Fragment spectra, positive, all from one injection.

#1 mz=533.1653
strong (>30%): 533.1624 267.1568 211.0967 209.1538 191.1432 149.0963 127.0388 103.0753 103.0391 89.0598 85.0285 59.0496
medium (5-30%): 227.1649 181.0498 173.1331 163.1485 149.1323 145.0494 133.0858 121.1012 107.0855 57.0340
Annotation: Ion formula probably C24H30NaO12+. This ion alone may not settle the call. It comes off at 2.2 min.
Peak formulas, by exact mass: 533.1624 precursor; 267.1568 C13H24NaO4+; 227.1649 C13H23O3+; 211.0967 C11H15O4+; 209.1538 C13H21O2+; 191.1432 C13H19O+; 181.0498 C9H9O4+; 173.1331 C13H17+; 163.1485 C12H19+; 149.1323 C11H17+; 149.0963 C10H13O+; 145.0494 C6H9O4+; 133.0858 C6H13O3+; 127.0388 C6H7O3+; 121.1012 C9H13+; 107.0855 C8H11+; 103.0753 C5H11O2+; 103.0391 C4H7O3+; 89.0598 C4H9O2+; 85.0285 C4H5O2+; 59.0496 C3H7O+; 57.0340 C3H5O+

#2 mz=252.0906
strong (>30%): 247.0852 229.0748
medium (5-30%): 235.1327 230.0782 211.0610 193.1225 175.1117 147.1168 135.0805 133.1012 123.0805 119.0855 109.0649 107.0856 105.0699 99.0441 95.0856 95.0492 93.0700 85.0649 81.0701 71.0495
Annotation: By mass alone: 147.1168 C11H15+, 133.1012 C10H13+, 119.0855 C9H11+, 107.0856 C8H11+, 105.0699 C8H9+, 95.0856 C7H11+, 93.0700 C7H9+, 81.0701 C6H9+. It comes off at 2.5 min.

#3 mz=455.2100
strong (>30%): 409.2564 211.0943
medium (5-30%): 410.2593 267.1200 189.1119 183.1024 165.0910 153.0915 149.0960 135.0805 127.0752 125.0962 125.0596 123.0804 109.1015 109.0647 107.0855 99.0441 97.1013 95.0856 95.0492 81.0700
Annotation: By mass alone: 109.1015 C8H13+, 107.0855 C8H11+, 97.1013 C7H13+, 95.0856 C7H11+, 81.0700 C6H9+. It comes off at 3.1 min.

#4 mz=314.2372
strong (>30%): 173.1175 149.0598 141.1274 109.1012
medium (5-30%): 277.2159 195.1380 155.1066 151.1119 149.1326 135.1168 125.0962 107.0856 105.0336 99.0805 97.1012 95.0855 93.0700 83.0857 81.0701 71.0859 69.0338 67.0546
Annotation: By mass alone: 149.1326 C11H17+, 135.1168 C10H15+, 109.1012 C8H13+, 107.0856 C8H11+, 97.1012 C7H13+, 95.0855 C7H11+, 93.0700 C7H9+, 83.0857 C6H11+, 81.0701 C6H9+, 71.0859 C5H11+, 67.0546 C5H7+. It comes off at 3.6 min.

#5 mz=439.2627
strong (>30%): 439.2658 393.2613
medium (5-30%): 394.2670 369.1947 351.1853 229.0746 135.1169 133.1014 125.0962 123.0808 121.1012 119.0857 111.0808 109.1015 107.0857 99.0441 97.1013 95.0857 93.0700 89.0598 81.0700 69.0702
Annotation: By mass alone: 135.1169 C10H15+, 133.1014 C10H13+, 121.1012 C9H13+, 119.0857 C9H11+, 109.1015 C8H13+, 107.0857 C8H11+, 97.1013 C7H13+, 95.0857 C7H11+, 93.0700 C7H9+, 89.0598 C4H9O2+, 81.0700 C6H9+, 69.0702 C5H9+. It comes off at 3.8 min.

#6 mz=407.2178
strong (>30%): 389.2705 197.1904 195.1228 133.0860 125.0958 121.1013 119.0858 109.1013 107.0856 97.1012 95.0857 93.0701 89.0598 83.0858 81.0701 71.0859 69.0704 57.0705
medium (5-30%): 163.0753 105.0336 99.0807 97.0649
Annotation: By mass alone: 121.1013 C9H13+, 119.0858 C9H11+, 109.1013 C8H13+, 107.0856 C8H11+, 97.1012 C7H13+, 95.0857 C7H11+, 93.0701 C7H9+, 89.0598 C4H9O2+, 83.0858 C6H11+, 81.0701 C6H9+, 71.0859 C5H11+, 69.0704 C5H9+, 57.0705 C4H9+. Ranked ion formulas (unconfirmed): C21H31N2O6+, score 0.16. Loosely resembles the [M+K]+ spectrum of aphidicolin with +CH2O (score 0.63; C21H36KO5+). It comes off at 4.0 min.

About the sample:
Source: Homo sapiens
Acquired on: Q Exactive
Method: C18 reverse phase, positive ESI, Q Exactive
Material: arm skin swab
Extract: ethanol-water (9:1)
Time: day 6
Tags: SEED, untargeted metabolomics, fecal
